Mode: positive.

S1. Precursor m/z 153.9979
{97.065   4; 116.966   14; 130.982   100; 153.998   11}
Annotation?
Likely inorganic or metal-containing ion. tR 55 s.

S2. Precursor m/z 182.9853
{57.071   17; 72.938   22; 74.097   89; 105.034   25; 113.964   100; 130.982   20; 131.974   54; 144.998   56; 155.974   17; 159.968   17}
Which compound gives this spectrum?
Likely inorganic or metal-containing ion. tR 27 s.

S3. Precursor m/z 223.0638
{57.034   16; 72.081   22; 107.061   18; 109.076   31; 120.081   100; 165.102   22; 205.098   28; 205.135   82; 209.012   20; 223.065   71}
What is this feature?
Fragments with one fitting formula: 120.081 C8H10N+, 109.076 C6H9N2+, 107.061 C6H7N2+, 57.034 C3H5O+. No formula scored well. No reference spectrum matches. tR 38 s.

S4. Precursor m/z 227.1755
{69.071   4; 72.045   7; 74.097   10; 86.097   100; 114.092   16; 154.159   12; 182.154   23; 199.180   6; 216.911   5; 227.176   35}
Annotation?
[M+H]+ of C12H22N2O2; a weak lead is Cyclo(L-leucyl-leucyl), CC(C)CC1NC(=O)C(CC(C)C)NC1=O or something close to it. tR 58 s.
Assigned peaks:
- m/z 69.071 C5H9+
- m/z 72.045 C3H6NO+
- m/z 74.097 C4H12N+
- m/z 86.097 C5H12N+
- m/z 114.092 C6H12NO+
- m/z 154.159 C10H20N+
- m/z 182.154 C11H20NO+
- m/z 227.176 C12H23N2O2+ precursor
Structure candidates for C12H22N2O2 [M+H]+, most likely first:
- 0.37 Cyclo(L-leucyl-leucyl), CC(C)CC1NC(=O)C(CC(C)C)NC1=O
- 0.04 Cyclo-(Leu-Ile), CCC(C)C1N=C(O)C(CC(C)C)N=C1O
- 0.59 other

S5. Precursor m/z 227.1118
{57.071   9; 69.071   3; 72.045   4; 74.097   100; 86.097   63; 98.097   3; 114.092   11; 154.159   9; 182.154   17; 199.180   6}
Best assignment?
Fragments with one fitting formula: 74.097 C4H12N+, 57.071 C4H9+. No formula scored well. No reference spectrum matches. tR 48 s.

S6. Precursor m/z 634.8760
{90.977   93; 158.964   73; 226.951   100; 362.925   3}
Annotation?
Likely inorganic or metal-containing ion. tR 34 s.

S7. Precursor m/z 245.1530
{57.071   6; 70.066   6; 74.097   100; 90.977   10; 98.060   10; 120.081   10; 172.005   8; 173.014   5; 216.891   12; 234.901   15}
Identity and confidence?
Fragments with one fitting formula: 74.097 C4H12N+, 70.066 C4H8N+. No formula scored well. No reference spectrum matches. tR 25 s.

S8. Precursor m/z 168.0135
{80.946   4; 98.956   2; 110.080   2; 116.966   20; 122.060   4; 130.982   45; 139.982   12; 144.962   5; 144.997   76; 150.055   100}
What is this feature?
Likely inorganic or metal-containing ion. A better scan would help confirm this. tR 62 s.

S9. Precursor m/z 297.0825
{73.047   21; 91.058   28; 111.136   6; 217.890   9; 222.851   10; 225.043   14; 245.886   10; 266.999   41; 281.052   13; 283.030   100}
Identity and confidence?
Reads as iron adduct ion (FeC10H25O4S+). tR 25 s.

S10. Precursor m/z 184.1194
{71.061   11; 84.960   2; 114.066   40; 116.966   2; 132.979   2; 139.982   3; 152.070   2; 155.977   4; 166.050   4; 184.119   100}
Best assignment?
[M+H]+ of C7H13N5O; a weak lead is Simazine-2-hydroxy, CCNc1nc(O)nc(NCC)n1 or something close to it. tR 60 s.
Assigned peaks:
- m/z 71.061 C3H7N2+
- m/z 114.066 C4H8N3O+
- m/z 184.119 C7H14N5O+ precursor
Structure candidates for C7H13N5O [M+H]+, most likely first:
- 0.30 Simazine-2-hydroxy, CCNc1nc(O)nc(NCC)n1
- 0.70 other

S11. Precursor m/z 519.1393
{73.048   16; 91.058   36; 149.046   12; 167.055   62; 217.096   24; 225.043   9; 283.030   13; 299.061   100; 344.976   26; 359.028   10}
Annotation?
Likely siloxane background ion. tR 61 s.

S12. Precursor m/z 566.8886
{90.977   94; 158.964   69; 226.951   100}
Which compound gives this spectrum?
Likely inorganic or metal-containing ion. tR 35 s.

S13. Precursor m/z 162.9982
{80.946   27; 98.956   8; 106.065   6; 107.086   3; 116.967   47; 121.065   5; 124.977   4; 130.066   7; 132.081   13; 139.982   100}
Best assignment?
Likely inorganic or metal-containing ion. tR 54 s.

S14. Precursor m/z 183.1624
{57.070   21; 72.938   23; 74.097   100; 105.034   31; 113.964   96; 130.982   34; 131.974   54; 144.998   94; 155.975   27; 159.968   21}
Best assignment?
Fragments with one fitting formula: 74.097 C4H12N+. No formula scored well. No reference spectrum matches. tR 25 s.

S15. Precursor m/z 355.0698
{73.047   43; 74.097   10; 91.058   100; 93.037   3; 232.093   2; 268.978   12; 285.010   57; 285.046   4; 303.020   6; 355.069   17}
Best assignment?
Likely siloxane background ion. tR 42 s.

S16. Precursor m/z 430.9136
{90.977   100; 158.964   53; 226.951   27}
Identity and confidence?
Reads as salt cluster ion (C6H6O12Na7+). tR 34 s.

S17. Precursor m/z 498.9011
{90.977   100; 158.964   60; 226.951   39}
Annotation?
Reads as salt cluster ion (C7H3O10F6Na6+). tR 35 s.

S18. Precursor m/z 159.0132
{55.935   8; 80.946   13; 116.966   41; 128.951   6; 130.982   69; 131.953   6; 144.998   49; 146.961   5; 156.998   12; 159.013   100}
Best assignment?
Likely inorganic or metal-containing ion. tR 46 s.

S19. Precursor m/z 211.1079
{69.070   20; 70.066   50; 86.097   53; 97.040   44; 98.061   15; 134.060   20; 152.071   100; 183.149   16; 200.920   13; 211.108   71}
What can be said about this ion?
Tentatively CC(=O)NCc1c(CO)cnc(C)c1O (C10H14N2O3, [M+H]+). tR 54 s.
Assigned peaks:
- m/z 69.070 C5H9+
- m/z 70.066 C4H8N+
- m/z 86.097 C5H12N+
- m/z 97.040 C4H5N2O+
- m/z 98.061 C5H8NO+
- m/z 134.060 C8H8NO+
- m/z 152.071 C8H10NO2+
- m/z 211.108 C10H15N2O3+ precursor
Structure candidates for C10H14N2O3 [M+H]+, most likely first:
- 0.54 CC(=O)NCc1c(CO)cnc(C)c1O
- 0.04 CC(=O)NCc1c(C)cc(C)n(O)c1=O
- 0.42 other

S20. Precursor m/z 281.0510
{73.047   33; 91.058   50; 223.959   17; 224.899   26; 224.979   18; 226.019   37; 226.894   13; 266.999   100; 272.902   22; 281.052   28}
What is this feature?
Likely siloxane background ion. A better scan would help confirm this. tR 25 s.

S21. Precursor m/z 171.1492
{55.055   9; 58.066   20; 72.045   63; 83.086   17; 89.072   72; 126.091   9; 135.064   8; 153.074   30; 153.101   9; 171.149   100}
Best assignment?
C9H19N2O+; most likely C9H18N2O as [M+H]+. No structure assigned. tR 37 s.
Assigned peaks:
- m/z 55.055 C4H7+
- m/z 58.066 C3H8N+
- m/z 72.045 C3H6NO+
- m/z 83.086 C6H11+
- m/z 89.072 C3H9N2O+
- m/z 126.091 C7H12NO+
- m/z 171.149 C9H19N2O+ precursor
Structure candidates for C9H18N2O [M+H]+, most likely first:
- 0.24 3-Cyclohexyl-1,1-dimethylurea, CN(C)C(=O)NC1CCCCC1
- 0.76 other

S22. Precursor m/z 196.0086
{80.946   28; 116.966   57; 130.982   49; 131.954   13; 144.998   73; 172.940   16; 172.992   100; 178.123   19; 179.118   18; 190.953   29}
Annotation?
Likely inorganic or metal-containing ion. tR 53 s.

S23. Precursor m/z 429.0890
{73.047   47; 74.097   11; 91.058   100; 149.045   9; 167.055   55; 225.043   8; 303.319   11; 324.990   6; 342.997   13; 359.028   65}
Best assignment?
Likely siloxane background ion. tR 29 s.

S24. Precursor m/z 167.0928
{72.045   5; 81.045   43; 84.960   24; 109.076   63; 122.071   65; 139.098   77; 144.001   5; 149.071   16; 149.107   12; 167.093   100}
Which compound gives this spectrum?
C7H11N4O+; most likely C7H10N4O as [M+H]+. No structure assigned. tR 38 s.
Assigned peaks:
- m/z 72.045 C3H6NO+
- m/z 81.045 C4H5N2+
- m/z 109.076 C6H9N2+
- m/z 122.071 C6H8N3+
- m/z 139.098 C6H11N4+
- m/z 167.093 C7H11N4O+ precursor
Structure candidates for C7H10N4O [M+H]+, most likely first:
- 0.15 4-amino-5-formamidomethyl-2-methylpyrimidine, Cc1ncc(CNC=O)c(N)n1
- 0.85 other

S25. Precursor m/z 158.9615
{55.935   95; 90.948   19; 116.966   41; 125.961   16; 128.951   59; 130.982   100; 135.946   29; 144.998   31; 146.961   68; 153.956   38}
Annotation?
Likely inorganic or metal-containing ion. tR 53 s.

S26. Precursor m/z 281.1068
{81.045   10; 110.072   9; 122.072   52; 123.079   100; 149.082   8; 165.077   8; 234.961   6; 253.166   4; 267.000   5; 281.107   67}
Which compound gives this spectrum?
Tentatively Cc1ncc(Cn2c(C)c(CCO)sc2=O)c(N)n1 (C12H16N4O2S, [M+H]+). tR 39 s.
Assigned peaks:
- m/z 81.045 C4H5N2+
- m/z 110.072 C5H8N3+
- m/z 122.072 C6H8N3+
- m/z 123.079 C6H9N3+•
- m/z 149.082 C7H9N4+
- m/z 165.077 C7H9N4O+
- m/z 281.107 C12H17N4O2S+ precursor
Structure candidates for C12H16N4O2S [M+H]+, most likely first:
- 0.63 Cc1ncc(Cn2c(C)c(CCO)sc2=O)c(N)n1
- 0.37 other

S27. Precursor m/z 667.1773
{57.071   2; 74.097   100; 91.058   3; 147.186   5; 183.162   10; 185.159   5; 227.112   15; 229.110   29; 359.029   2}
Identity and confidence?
Likely siloxane background ion. A better scan would help confirm this. tR 41 s.

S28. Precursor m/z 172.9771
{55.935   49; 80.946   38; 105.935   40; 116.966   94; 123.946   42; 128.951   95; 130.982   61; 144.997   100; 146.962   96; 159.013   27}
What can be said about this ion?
Likely inorganic or metal-containing ion. tR 49 s.

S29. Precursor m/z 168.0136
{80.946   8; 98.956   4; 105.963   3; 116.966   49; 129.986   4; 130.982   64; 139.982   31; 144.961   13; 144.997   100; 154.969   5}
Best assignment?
Likely inorganic or metal-containing ion. tR 26 s.

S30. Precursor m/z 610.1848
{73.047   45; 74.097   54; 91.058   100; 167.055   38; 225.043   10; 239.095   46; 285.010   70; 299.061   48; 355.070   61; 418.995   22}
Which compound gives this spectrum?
Likely siloxane background ion. tR 27 s.

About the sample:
Instrument: Q Exactive HF
Preparation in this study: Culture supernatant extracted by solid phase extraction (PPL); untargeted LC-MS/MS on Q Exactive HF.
Sample: run type: medium control; extract: solid phase extraction (PPL)
Dataset: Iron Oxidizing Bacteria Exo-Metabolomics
Tags: Non-targeted Metabolomics, Iron Oxidizing Bacteria, Exo-Metabolome
Repository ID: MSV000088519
